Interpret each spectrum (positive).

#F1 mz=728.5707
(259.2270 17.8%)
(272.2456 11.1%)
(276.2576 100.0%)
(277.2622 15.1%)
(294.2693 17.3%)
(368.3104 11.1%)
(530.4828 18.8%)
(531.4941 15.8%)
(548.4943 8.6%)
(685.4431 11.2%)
Best ion formula, uncertain: C41H78NO9+. A better scan would help confirm this. Much of the strong signal is not assigned to this ion. Elutes at 427 s.

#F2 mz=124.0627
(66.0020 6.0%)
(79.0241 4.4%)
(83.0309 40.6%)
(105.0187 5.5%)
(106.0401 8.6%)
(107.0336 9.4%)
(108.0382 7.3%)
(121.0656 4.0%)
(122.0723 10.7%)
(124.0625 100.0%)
No confident formula. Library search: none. Elutes at 554 s.

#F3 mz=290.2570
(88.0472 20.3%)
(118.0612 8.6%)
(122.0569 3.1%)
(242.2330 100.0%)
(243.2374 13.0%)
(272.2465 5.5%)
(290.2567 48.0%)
No confident formula. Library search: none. Elutes at 254 s.

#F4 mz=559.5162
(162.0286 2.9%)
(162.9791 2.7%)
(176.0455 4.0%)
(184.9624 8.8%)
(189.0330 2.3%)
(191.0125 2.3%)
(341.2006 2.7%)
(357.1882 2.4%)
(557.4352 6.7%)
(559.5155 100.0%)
Reads as inorganic or metal-containing ion. A better scan would help confirm this. Estimated probability 0.78. Elutes at 516 s.

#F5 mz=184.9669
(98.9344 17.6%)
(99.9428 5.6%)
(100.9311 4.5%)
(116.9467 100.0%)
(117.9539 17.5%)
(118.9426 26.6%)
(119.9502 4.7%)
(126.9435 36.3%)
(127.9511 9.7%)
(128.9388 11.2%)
Reads as inorganic or metal-containing ion. Estimated probability 0.80. Elutes at 561 s.

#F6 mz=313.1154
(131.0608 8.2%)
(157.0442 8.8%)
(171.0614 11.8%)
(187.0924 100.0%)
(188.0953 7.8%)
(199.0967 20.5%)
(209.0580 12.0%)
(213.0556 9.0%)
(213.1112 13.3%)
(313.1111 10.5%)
Small ions: 131.0608 C8H7N2+. No confident formula. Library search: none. Elutes at 293 s.

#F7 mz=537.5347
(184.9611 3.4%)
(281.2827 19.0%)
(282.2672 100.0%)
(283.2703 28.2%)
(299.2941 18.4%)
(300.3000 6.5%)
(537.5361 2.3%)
Formula candidates: C34H69N2O2+ 0.35. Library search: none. Elutes at 523 s.

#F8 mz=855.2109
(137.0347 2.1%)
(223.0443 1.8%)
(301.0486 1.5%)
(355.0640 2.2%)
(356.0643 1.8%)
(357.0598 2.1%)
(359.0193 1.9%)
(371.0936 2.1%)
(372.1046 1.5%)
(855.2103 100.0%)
Best ion formula, uncertain: C42H40NaO18+. A better scan would help confirm this. Estimated probability 0.83. Elutes at 459 s.
Assigned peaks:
223.0443 C7H11O8+
356.0643 C20H13NaO5+•
371.0936 C14H20NaO10+
855.2103 precursor

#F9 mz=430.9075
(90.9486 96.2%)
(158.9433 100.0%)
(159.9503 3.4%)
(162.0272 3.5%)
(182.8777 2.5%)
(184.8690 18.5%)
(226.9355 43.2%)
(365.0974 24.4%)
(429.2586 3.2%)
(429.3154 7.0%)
Reads as inorganic or metal-containing ion. Estimated probability 0.80. Elutes at 554 s.

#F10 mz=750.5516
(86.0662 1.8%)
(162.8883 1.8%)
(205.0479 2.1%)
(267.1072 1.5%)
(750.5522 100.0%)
Best ion formula, uncertain: C41H77NNaO9+. A better scan would help confirm this. Elutes at 427 s.

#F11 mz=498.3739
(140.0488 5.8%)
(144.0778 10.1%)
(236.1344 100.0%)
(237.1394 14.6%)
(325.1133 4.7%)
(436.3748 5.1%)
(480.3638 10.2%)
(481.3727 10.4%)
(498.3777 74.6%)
Precursor loses H2O to 480.3638. Formula candidates: C27H52N3O3S+ 0.11. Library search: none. Elutes at 306 s.

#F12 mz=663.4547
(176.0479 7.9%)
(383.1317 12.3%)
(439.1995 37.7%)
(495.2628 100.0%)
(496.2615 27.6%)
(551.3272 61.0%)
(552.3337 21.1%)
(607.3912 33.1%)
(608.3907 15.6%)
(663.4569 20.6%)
Best ion formula, uncertain: C42H64O4P+. Another ion of the same compound would help confirm this. Elutes at 511 s.

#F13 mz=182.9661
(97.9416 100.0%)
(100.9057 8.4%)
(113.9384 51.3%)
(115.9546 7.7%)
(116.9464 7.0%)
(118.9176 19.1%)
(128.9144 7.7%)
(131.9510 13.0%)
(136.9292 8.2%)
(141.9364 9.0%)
Reads as inorganic or metal-containing ion. Estimated probability 0.80. Elutes at 579 s.

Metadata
Organism or sample type: Suillus brevipes
Acquired on: impact HD
Run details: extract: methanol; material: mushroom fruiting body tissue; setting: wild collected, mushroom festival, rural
Data set: Mount Pisgah Mushrooms 2019 Samples
Tags: Mushrooms, Mount Pisgah
